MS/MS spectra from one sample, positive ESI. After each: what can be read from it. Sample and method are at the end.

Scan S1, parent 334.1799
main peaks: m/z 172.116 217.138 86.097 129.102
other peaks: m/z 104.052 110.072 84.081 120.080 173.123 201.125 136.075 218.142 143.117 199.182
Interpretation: Low-mass fragments fit 120.080 C8H10N+, 86.097 C5H12N+, 84.081 C5H10N+. Tentative formulas, best first: C14H28N3O4S+, score 0.30. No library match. Eluted at 3.0 min.

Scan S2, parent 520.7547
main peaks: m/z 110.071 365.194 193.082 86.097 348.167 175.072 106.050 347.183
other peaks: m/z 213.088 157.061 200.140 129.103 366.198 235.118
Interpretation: Low-mass fragments fit 157.061 C6H9N2O3+, 129.103 C6H13N2O+, 110.071 C5H8N3+, 106.050 C3H8NO3+, 86.097 C5H12N+. No formula scored well. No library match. Eluted at 3.1 min.

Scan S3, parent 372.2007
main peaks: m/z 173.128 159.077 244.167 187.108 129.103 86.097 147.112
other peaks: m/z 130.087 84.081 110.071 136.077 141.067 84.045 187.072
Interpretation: Low-mass fragments fit 159.077 C6H11N2O3+, 136.077 C8H10NO+, 130.087 C6H12NO2+, 129.103 C6H13N2O+, 110.071 C5H8N3+, 86.097 C5H12N+, 84.081 C5H10N+, 84.045 C4H6NO+. No formula scored well. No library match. Eluted at 3.1 min.

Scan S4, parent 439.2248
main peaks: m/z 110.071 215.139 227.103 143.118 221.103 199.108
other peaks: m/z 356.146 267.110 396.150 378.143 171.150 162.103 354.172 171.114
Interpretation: Low-mass fragments fit 171.150 C9H19N2O+, 162.103 C9H12N3+, 110.071 C5H8N3+. No formula scored well. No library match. Eluted at 3.1 min.

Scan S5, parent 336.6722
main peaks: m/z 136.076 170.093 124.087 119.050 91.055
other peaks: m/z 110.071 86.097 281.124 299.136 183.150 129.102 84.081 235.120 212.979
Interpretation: Low-mass fragments fit 136.076 C8H10NO+, 110.071 C5H8N3+, 91.055 C7H7+, 86.097 C5H12N+, 84.081 C5H10N+. No formula scored well. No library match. Eluted at 3.1 min.

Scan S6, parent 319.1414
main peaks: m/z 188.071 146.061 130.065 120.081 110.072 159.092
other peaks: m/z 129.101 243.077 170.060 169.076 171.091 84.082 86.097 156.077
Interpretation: [M+H]+ of C15H18N4O4; probably Asn-Trp, NC(=O)CC(N)C(=O)NC(Cc1c[nH]c2ccccc12)C(=O)O or a near isomer. (p = 0.72). Eluted at 3.1 min.
Peak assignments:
84.082: C5H10N+
86.097: C5H12N+
110.072: C5H8N3+
120.081: C8H10N+
130.065: C9H8N+
146.061: C9H8NO+
156.077: C6H10N3O2+
159.092: C10H11N2+
169.076: C11H9N2+
170.060: C11H8NO+
171.091: C11H11N2+
188.071: C11H10NO2+
243.077: C13H11N2O3+ (loss of C2H8N2O)
Chance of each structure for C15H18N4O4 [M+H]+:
Asn-Trp, NC(=O)CC(N)C(=O)NC(Cc1c[nH]c2ccccc12)C(=O)O 72%
something else 28%

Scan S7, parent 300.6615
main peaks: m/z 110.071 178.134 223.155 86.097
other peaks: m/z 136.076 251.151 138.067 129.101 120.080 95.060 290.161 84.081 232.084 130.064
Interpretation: Low-mass fragments fit 95.060 C5H7N2+, 86.097 C5H12N+, 84.081 C5H10N+. No formula scored well. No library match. Eluted at 3.2 min.

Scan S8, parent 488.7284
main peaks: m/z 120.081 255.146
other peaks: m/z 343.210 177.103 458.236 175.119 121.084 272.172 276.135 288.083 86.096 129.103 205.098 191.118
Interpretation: Low-mass fragments fit 129.103 C6H13N2O+, 120.081 C8H10N+, 86.096 C5H12N+. No formula scored well. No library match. Eluted at 3.2 min.

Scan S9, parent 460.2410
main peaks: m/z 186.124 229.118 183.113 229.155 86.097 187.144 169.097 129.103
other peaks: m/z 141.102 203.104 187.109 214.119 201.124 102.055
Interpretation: Best ion formula, uncertain: C19H34N5O8+. This spectrum alone may not be enough to confirm it. (p = 0.56). Eluted at 3.2 min.
Peak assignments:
86.097: C5H12N+
102.055: C4H8NO2+
129.103: C6H13N2O+
141.102: C7H13N2O+
169.097: C8H13N2O2+
183.113: C9H15N2O2+
186.124: C8H16N3O2+
187.109: C8H15N2O3+
187.144: C9H19N2O2+
201.124: C9H17N2O3+
203.104: C8H15N2O4+
214.119: C9H16N3O3+
229.118: C10H17N2O4+
229.155: C11H21N2O3+

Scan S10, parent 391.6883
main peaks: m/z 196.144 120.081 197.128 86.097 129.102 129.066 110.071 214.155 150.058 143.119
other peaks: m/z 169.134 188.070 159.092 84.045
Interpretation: Low-mass fragments fit 159.092 C10H11N2+, 129.066 C5H9N2O2+, 120.081 C8H10N+, 110.071 C5H8N3+, 86.097 C5H12N+, 84.045 C4H6NO+. No formula scored well. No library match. Eluted at 3.2 min.

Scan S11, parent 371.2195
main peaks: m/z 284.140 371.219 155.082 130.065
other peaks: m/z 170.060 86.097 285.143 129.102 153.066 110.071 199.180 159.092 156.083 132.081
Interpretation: Best ion formula, uncertain: C19H27N6O2+. (p = 0.65). Eluted at 3.2 min.
Peak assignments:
86.097: C5H12N+
110.071: C5H8N3+
129.102: C6H13N2O+
130.065: C9H8N+
132.081: C9H10N+
153.066: C7H9N2O2+
155.082: C7H11N2O2+
159.092: C10H11N2+
170.060: C11H8NO+
284.140: C16H18N3O2+ (loss of C3H9N3)
371.219: C19H27N6O2+ (precursor)

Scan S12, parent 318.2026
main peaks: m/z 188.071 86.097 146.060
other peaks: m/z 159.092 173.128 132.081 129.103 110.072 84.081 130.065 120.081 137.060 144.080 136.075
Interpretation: C14H28N3O5+; most likely C14H27N3O5 as [M+H]+. No structure assigned. This scan alone may not settle the call. (p = 0.91). Eluted at 3.3 min.
Peak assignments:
84.081: C5H10N+
86.097: C5H12N+
110.072: C5H8N3+
120.081: C8H10N+
129.103: C6H13N2O+
130.065: C9H8N+
132.081: C9H10N+
136.075: C8H10NO+
137.060: C8H9O2+
146.060: C9H8NO+
159.092: C10H11N2+
173.128: C8H17N2O2+
Chance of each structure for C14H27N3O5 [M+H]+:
Ser-Ile-Val, CCC(C)C(NC(=O)C(N)CO)C(=O)NC(C(=O)O)C(C)C 6%
Ser-Leu-Val, CC(C)CC(NC(=O)C(N)CO)C(=O)NC(C(=O)O)C(C)C 5%
Leu-Ser-Val, CC(C)CC(N)C(=O)NC(CO)C(=O)NC(C(=O)O)C(C)C 3%
something else 86%

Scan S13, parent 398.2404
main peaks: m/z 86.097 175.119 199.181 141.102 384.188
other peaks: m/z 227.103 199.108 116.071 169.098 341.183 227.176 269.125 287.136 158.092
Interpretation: Low-mass fragments fit 169.098 C8H13N2O2+, 158.092 C6H12N3O2+, 116.071 C5H10NO2+, 86.097 C5H12N+. Tentative formulas, best first: C18H32N5O5+, score 0.17. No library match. Eluted at 3.3 min.

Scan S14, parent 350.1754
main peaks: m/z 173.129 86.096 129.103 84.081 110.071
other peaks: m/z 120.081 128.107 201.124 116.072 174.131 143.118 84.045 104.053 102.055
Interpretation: C14H28N3O5S+; most likely C14H27N3O5S as [M+H]+. No structure assigned. Class: Carboxylic acids and derivatives. (p = 0.96). Eluted at 3.3 min.
Peak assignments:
84.045: C4H6NO+
84.081: C5H10N+
86.096: C5H12N+
102.055: C4H8NO2+
104.053: C4H10NS+
110.071: C5H8N3+
116.072: C5H10NO2+
120.081: C8H10N+
128.107: C7H14NO+
129.103: C6H13N2O+
143.118: C7H15N2O+
173.129: C8H17N2O2+
201.124: C9H17N2O3+
Chance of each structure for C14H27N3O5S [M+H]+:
Ser-Leu-Met, CSCCC(NC(=O)C(CC(C)C)NC(=O)C(N)CO)C(=O)O 6%
Ser-Ile-Met, CCC(C)C(NC(=O)C(N)CO)C(=O)NC(CCSC)C(=O)O 5%
something else 89%

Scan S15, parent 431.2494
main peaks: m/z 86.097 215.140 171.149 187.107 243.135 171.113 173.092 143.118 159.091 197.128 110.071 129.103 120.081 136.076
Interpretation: C19H35N4O7+; most likely C19H34N4O7 as [M+H]+. No structure assigned. This scan alone may not settle the call. (p = 0.87). Eluted at 3.3 min.
Peak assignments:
86.097: C5H12N+
110.071: C5H8N3+
120.081: C8H10N+
129.103: C6H13N2O+
136.076: C8H10NO+
143.118: C7H15N2O+
159.091: C10H11N2+
171.113: C8H15N2O2+
171.149: C9H19N2O+
173.092: C7H13N2O3+
187.107: C8H15N2O3+
215.140: C10H19N2O3+
243.135: C11H19N2O4+

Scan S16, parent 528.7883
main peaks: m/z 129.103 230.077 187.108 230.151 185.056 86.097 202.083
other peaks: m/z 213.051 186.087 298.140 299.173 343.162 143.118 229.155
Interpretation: Low-mass fragments fit 143.118 C7H15N2O+, 129.103 C6H13N2O+, 86.097 C5H12N+. No formula scored well. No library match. Eluted at 3.3 min.

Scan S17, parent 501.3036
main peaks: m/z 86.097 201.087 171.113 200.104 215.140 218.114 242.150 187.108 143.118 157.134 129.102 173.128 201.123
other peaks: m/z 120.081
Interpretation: Best ion formula, uncertain: C22H41N6O7+. (p = 0.73). Eluted at 3.3 min.
Peak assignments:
86.097: C5H12N+
120.081: C8H10N+
129.102: C6H13N2O+
143.118: C7H15N2O+
157.134: C8H17N2O+
171.113: C8H15N2O2+
173.128: C8H17N2O2+
187.108: C8H15N2O3+
200.104: C8H14N3O3+
201.087: C8H13N2O4+
215.140: C10H19N2O3+
218.114: C8H16N3O4+
242.150: C11H20N3O3+

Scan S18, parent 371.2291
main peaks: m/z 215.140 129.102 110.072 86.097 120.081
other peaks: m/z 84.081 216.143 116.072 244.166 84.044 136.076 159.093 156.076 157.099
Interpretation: Best ion formula, uncertain: C17H31N4O5+. (p = 0.55). Eluted at 3.3 min.
Peak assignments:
84.044: C4H6NO+
84.081: C5H10N+
86.097: C5H12N+
110.072: C5H8N3+
120.081: C8H10N+
129.102: C6H13N2O+
136.076: C8H10NO+
156.076: C6H10N3O2+
215.140: C10H19N2O3+
244.166: C11H22N3O3+

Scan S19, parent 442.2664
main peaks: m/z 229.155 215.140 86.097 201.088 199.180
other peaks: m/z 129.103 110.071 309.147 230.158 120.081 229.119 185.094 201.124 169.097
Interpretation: Low-mass fragments fit 129.103 C6H13N2O+, 120.081 C8H10N+, 110.071 C5H8N3+, 86.097 C5H12N+. Tentative formulas, best first: C20H36N5O6+, score 0.18. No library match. Eluted at 3.4 min.

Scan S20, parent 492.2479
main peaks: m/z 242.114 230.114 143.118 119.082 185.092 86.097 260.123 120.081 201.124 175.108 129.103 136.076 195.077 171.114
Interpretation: Low-mass fragments fit 143.118 C7H15N2O+, 136.076 C8H10NO+, 129.103 C6H13N2O+, 120.081 C8H10N+, 119.082 C4H11N2O2+, 86.097 C5H12N+. No formula scored well. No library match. Eluted at 3.4 min.

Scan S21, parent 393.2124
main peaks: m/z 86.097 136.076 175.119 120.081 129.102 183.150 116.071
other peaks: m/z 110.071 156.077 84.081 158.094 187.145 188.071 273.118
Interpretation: Low-mass fragments fit 156.077 C6H10N3O2+, 136.076 C8H10NO+, 129.102 C6H13N2O+, 120.081 C8H10N+, 116.071 C5H10NO2+, 110.071 C5H8N3+, 86.097 C5H12N+, 84.081 C5H10N+. No formula scored well. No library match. Eluted at 3.4 min.

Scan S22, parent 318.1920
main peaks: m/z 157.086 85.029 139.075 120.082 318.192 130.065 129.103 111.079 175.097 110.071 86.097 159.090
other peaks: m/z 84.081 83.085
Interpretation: Probably CAR 8:1;O2, C15H27NO6, as [M+H]+. (p = 0.78). Eluted at 3.4 min.
Peak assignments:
83.085: C6H11+
84.081: C5H10N+
85.029: C4H5O2+
86.097: C5H12N+
120.082: C8H10N+
130.065: C9H8N+
139.075: C8H11O2+
157.086: C8H13O3+
175.097: C8H15O4+
318.192: C15H28NO6+ (precursor)

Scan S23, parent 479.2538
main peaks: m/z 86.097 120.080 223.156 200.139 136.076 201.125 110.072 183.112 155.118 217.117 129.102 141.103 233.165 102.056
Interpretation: Low-mass fragments fit 141.103 C7H13N2O+, 136.076 C8H10NO+, 120.080 C8H10N+, 102.056 C4H8NO2+, 86.097 C5H12N+. No formula scored well. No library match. Eluted at 3.4 min.

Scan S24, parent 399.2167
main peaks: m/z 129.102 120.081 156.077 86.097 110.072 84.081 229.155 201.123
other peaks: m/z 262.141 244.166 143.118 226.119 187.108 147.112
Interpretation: Low-mass fragments fit 147.112 C6H15N2O2+, 143.118 C7H15N2O+, 120.081 C8H10N+, 86.097 C5H12N+, 84.081 C5H10N+. No formula scored well. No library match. Eluted at 3.4 min.

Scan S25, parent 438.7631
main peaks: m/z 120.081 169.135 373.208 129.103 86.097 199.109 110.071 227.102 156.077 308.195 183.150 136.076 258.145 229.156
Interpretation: Low-mass fragments fit 169.135 C9H17N2O+, 156.077 C6H10N3O2+, 136.076 C8H10NO+, 129.103 C6H13N2O+, 120.081 C8H10N+, 110.071 C5H8N3+, 86.097 C5H12N+. No formula scored well. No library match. Eluted at 3.4 min.

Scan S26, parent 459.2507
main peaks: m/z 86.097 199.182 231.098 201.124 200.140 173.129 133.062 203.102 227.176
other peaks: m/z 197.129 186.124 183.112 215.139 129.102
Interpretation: Low-mass fragments fit 173.129 C8H17N2O2+, 86.097 C5H12N+. No formula scored well. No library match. Eluted at 3.5 min.

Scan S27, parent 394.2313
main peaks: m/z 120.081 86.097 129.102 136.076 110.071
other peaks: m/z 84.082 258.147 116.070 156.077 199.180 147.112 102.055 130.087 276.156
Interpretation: Low-mass fragments fit 156.077 C6H10N3O2+, 147.112 C6H15N2O2+, 120.081 C8H10N+, 116.070 C5H10NO2+, 110.071 C5H8N3+, 102.055 C4H8NO2+, 86.097 C5H12N+. No formula scored well. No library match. Eluted at 3.5 min.

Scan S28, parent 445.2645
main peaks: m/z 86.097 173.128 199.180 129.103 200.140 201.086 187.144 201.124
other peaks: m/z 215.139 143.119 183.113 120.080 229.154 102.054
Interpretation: Low-mass fragments fit 129.103 C6H13N2O+, 120.080 C8H10N+, 102.054 C4H8NO2+, 86.097 C5H12N+. No formula scored well. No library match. Eluted at 3.5 min.

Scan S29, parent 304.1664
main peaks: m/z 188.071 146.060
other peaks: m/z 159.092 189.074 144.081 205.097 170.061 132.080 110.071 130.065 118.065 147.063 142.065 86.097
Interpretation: [M+H]+ of C16H21N3O3; a weak lead is Val-trp, CC(C)C(N)C(=O)NC(Cc1c[nH]c2ccccc12)C(=O)O or something close to it. (p = 0.63). Eluted at 3.5 min.
Peak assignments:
110.071: C5H8N3+
130.065: C9H8N+
132.080: C9H10N+
144.081: C10H10N+
146.060: C9H8NO+
159.092: C10H11N2+
170.061: C11H8NO+
188.071: C11H10NO2+
205.097: C11H13N2O2+ (loss of C5H9NO)
Chance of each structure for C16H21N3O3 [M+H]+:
Val-trp, CC(C)C(N)C(=O)NC(Cc1c[nH]c2ccccc12)C(=O)O 63%
2-(2-aminopentanoylamino)-3-(1H-indol-3-yl)propanoic acid, CCCC(N)C(=O)NC(Cc1c[nH]c2ccccc12)C(=O)O 7%
tryptophylvaline, CC(C)C(NC(=O)C(N)Cc1c[nH]c2ccccc12)C(=O)O 4%
something else 26%

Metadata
Organism or sample type: Kyphosus
MS platform: maXis
Sample: extract: 50% MeOH/H2O; method: polar C18, ESI positive, DDA, maXis HD; material: gut digesta; gut section: midgut 3
Dataset: Fishgut Samples from Kona June 2019
